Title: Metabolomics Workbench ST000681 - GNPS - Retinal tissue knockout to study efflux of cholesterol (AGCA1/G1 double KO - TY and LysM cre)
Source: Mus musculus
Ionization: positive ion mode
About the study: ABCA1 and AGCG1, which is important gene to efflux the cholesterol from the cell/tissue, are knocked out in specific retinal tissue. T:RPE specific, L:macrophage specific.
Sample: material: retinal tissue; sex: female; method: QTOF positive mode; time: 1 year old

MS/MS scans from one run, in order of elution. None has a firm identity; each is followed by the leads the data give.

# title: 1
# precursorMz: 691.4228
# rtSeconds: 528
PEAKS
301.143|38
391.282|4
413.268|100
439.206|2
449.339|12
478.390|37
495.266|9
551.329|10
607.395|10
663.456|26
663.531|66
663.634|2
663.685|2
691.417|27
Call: Ion C40H60NaO8+, likely [M+Na]+ of C40H60O8; structure open. A better scan would help confirm this.
Fragment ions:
- 691.417 precursor
- 607.395 C36H56NaO6+ (C4H4O2 lost)
- 449.339 C29H46NaO2+
- 391.282 C22H40NaO4+
Chance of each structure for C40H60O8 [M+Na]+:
- CCC(C)C(=O)c1c(O)c(CC=C(C)C)c(O)c(C(CCCCC(C)C)c2c(O)c(CC=C(C)C)c(O)c(C(O)C(C)CC)c2O)c1O (in silico), p=0.12
- other, p=0.88

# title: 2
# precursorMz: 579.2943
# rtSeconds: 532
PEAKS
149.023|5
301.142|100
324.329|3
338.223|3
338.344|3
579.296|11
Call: Ion formula probably C32H44NaO8+. A better scan would help confirm this.
Fragment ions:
- 579.296 precursor
- 301.142 C16H22NaO4+
- 149.023 C8H5O3+

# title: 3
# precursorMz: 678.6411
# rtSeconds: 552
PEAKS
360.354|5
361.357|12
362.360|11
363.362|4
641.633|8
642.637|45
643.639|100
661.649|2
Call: Ion formula probably C43H84NO4+. This ion alone may not settle the call. Some main peaks are unassigned, so the spectrum may be mixed.
